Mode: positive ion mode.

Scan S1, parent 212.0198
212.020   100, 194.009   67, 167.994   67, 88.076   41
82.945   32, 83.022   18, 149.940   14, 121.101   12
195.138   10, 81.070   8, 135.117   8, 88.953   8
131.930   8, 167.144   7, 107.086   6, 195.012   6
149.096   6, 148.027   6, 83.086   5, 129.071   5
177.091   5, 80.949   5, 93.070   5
Tentatively 2-(1,3-benzothiazol-2-ylsulfanyl)ethanol, OCCSc1nc2ccccc2s1 (C9H9NOS2, [M+H]+). Eluted at 3.7 min.

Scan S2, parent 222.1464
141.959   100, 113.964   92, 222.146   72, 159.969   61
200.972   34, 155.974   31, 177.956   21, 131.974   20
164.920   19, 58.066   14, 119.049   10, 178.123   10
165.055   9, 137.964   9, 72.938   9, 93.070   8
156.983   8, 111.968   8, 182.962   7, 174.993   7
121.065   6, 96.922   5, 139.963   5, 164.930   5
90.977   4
Composition C11H21NNaO2+; not identified further. This ion alone may not settle the call. Much of the strong signal is not assigned to this ion. Eluted at 3.4 min.

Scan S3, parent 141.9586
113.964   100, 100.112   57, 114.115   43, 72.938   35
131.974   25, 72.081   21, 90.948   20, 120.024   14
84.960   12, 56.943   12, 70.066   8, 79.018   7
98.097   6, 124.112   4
Reads as inorganic or metal-containing ion. Estimated probability 0.80. Eluted at 3.4 min.

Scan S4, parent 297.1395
109.045   100 = C7H6F+ fluorobenzyl, 262.102   69 = C18H13FN+ loss of H2O + NH3, 82.945   37, 90.977   31
297.139   25 = precursor, 116.050   22 = C8H6N+, 80.948   21, 279.129   19
110.048   15, 232.928   9, 223.744   8, 156.967   7
73.942   7, 119.085   7 = C9H11+, 81.905   7, 62.913   6
[M+H]+ of C18H17FN2O, probably Didesmethyl-citalopram, N#Cc1ccc2c(c1)COC2(CCCN)c1ccc(F)cc1. Estimated probability 0.71. Eluted at 3.4 min.
Chance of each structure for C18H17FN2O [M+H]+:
  71% Didesmethyl-citalopram, N#Cc1ccc2c(c1)COC2(CCCN)c1ccc(F)cc1
  22% [C-]#[N+]c1ccc2c(c1)COC2(CCCN)c1ccc(F)cc1
  7% not listed

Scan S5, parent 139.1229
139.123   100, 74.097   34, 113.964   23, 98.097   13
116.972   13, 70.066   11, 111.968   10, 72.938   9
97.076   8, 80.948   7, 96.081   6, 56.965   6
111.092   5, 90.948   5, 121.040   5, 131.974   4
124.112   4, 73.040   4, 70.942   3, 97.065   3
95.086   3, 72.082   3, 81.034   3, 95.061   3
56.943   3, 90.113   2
Ion formula probably C8H15N2+. This spectrum alone may not be enough to confirm it. Eluted at 3.6 min.

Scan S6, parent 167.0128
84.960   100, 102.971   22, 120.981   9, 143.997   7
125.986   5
Reads as inorganic or metal-containing ion. Estimated probability 0.80. Eluted at 3.7 min.

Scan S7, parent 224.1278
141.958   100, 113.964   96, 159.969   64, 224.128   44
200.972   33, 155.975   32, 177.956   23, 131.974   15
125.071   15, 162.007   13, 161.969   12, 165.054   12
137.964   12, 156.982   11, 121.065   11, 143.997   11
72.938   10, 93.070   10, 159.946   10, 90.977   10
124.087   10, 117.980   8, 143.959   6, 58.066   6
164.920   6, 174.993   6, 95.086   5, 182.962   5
Ion formula probably C12H18NO3+. This spectrum alone may not be enough to confirm it. Much of the strong signal is not assigned to this ion. Eluted at 3.7 min.

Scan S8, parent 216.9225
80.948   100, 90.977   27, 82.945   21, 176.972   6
Probably not a sample metabolite as such: salt cluster ion, C2O2ClF3Na3+. Estimated probability 0.97. Eluted at 3.4 min.

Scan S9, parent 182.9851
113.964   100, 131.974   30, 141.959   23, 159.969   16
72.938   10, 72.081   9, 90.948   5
Reads as inorganic or metal-containing ion. Estimated probability 0.80. Eluted at 3.5 min.

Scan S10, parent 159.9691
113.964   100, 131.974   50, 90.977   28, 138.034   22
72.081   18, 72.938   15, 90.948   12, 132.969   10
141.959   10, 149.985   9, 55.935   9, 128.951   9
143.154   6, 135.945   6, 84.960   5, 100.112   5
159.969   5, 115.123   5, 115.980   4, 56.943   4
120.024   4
Reads as inorganic or metal-containing ion. Estimated probability 0.80. Eluted at 3.5 min.

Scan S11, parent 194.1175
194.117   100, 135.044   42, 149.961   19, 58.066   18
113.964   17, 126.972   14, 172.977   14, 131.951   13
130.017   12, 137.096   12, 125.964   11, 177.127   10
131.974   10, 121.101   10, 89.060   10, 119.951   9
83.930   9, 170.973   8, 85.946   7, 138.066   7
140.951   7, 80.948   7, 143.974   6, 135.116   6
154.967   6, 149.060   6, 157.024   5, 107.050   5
Composition C11H16NO2+; not identified further. A better scan would help confirm this. Eluted at 3.6 min.

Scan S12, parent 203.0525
203.052   100 = precursor, 186.050   39 = C12H10S+•, 125.006   27 = C6H5OS+ (*[S+]([O-])c1ccccc1), 90.977   18
109.011   9 = C6H5S+ loss of C6H6O, 80.948   7, 132.970   6, 169.086   6
90.949   5, 83.022   5, 85.986   5, 60.059   4
[M+H]+ of C12H10OS, probably Diphenylsulfoxide, [O-][S+](c1ccccc1)c1ccccc1. Estimated probability 0.77. Eluted at 3.7 min.
Chance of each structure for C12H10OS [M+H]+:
  77% Diphenylsulfoxide, [O-][S+](c1ccccc1)c1ccccc1
  23% not listed

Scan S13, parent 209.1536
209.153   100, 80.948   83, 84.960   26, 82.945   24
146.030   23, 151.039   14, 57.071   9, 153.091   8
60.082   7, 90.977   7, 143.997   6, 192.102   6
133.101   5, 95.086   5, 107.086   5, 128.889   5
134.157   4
Composition C13H21O2+; not identified further. A better scan would help confirm this. Much of the strong signal is not assigned to this ion. Eluted at 3.7 min.

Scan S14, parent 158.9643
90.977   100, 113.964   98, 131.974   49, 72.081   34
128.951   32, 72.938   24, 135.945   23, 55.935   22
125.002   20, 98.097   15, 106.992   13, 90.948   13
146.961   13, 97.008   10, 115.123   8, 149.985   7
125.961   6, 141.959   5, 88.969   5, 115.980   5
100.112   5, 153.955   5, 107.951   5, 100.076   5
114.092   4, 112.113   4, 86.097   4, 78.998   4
Reads as inorganic or metal-containing ion. Estimated probability 0.80. Eluted at 3.6 min.

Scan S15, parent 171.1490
100.112   100 = C6H14N+ loss of C3H5NO, 142.146   82, 171.149   57 = precursor, 89.071   46 = C3H9N2O+ loss of C6H10
148.977   34, 72.045   31 = C3H6NO+ loss of C6H13N, 130.967   23, 149.940   21
113.107   18 = C6H13N2+ loss of C3H6O, 88.953   17, 109.102   13 = C8H13+ loss of CH6N2O, 107.951   11
83.086   11 = C6H11+ loss of C3H8N2O, 131.930   11, 72.081   10 = C4H10N+ loss of C5H9NO, 55.055   7 = C4H7+
143.149   7, 86.097   7 = C5H12N+ loss of C4H7NO, 67.055   7 = C5H7+, 128.143   6 = C8H18N+ loss of HNCO
89.940   6, 101.116   6, 149.962   6, 71.050   6 = C4H7O+
95.086   5 = C7H11+ loss of C2H8N2O, 125.961   5, 130.061   5, 148.018   5
Ion C9H19N2O+, likely [M+H]+ of C9H18N2O; structure open. Estimated probability 0.79. Eluted at 3.4 min.

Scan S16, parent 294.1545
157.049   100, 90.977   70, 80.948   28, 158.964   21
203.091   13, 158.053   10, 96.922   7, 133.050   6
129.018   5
[M+NH4]+ of C12H20O7, probably Triethyl citrate, CCOC(=O)CC(O)(CC(=O)OCC)C(=O)OCC. Much of the strong signal is not assigned to this ion. Eluted at 3.6 min.

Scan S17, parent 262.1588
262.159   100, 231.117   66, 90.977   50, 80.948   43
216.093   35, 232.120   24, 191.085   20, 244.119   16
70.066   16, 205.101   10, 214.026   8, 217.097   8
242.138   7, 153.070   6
[M+H]+ of C19H19N; a weak lead is Norcyclobenzaprine, CNCCC=C1c2ccccc2C=Cc2ccccc21 or something close to it. Eluted at 3.7 min.

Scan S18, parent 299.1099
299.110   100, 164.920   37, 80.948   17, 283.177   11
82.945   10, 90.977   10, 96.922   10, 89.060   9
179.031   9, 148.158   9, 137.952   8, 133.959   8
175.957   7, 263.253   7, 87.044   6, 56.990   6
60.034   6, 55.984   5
Composition C12H20NaO7+; not identified further. This ion alone may not settle the call. Eluted at 3.6 min.

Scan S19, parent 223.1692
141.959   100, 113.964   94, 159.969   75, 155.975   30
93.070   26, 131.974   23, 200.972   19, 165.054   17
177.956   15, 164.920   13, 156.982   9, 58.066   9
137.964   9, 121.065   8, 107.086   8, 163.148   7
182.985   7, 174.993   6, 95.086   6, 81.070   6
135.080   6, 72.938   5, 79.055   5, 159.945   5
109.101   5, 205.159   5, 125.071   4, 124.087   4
Ion C14H23O2+, likely [M+H]+ of C14H22O2; structure open. Much of the strong signal is not assigned to this ion. Eluted at 3.6 min.

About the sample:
Organism or sample type: Homo sapiens
Instrument: Q Exactive
This injection: material: blood plasma
Dataset: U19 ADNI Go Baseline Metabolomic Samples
Tags: plasma
